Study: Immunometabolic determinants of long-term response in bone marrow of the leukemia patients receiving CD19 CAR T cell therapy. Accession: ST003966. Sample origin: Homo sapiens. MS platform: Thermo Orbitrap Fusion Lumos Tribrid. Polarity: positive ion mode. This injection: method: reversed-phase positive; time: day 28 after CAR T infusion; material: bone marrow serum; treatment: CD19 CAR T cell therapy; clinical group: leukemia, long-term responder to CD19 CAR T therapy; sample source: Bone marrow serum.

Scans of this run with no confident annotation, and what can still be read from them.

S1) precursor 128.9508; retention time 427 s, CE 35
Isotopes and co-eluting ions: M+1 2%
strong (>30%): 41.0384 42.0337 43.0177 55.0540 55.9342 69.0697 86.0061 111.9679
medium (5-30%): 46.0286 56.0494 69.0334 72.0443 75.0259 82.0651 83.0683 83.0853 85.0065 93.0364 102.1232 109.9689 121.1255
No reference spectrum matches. No formula scored well.

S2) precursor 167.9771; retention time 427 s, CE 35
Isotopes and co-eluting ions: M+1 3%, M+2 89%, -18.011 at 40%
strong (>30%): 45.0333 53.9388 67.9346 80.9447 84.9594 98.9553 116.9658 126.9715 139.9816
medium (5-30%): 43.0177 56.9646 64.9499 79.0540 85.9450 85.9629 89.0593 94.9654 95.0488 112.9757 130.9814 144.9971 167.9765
Likely inorganic or metal-containing ion. (p = 0.80)

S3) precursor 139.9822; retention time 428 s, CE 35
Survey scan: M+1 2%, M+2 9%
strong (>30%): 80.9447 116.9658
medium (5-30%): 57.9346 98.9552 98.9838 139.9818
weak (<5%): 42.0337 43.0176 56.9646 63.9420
Likely inorganic or metal-containing ion. (p = 0.80)

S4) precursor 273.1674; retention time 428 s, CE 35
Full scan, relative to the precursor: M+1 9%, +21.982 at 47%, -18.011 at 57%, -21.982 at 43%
strong (>30%): 273.1668 [precursor]
medium (5-30%): 46.0650 75.0257 81.0696 [C6H9+] 93.0365 95.0852 [C7H11+] 109.0645 [C7H9O+] 111.0439 [C6H7O2+] 112.0473 121.1009 [C9H13+] 229.9797
weak (<5%): 67.0541 [C5H7+] 91.0540 [C7H7+] 95.0334 [C2H7O4+] 111.0800 [C7H11O+] 123.0801 [C8H11O+] 132.9965
C12H26NaO5+; most likely C12H26O5 as [M+Na]+. No structure assigned. Likely class: Organooxygen compounds. This ion alone may not settle the call. (p = 0.93)

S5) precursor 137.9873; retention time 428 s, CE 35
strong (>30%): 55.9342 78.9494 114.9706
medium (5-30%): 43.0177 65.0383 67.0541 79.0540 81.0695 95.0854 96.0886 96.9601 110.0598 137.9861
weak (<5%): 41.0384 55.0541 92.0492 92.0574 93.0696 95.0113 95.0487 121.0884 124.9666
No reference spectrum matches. No formula scored well. Small ions: 43.0177 C2H3O+.

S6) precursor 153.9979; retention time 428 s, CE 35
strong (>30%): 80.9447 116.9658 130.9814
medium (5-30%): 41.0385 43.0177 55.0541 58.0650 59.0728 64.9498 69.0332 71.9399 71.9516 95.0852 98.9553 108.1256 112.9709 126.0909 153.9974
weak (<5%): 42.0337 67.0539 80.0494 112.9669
Likely inorganic or metal-containing ion. (p = 0.80)

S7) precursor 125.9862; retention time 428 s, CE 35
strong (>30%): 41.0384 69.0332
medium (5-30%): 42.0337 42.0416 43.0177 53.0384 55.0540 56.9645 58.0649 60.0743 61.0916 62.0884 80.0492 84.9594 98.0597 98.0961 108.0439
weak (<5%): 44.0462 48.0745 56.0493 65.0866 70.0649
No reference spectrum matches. No formula scored well. The spectrum may be mixed.

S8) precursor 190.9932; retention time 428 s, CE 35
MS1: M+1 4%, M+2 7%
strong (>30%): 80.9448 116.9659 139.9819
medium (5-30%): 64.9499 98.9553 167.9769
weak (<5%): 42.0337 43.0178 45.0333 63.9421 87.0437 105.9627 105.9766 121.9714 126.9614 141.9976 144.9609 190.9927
Likely inorganic or metal-containing ion. (p = 0.80)
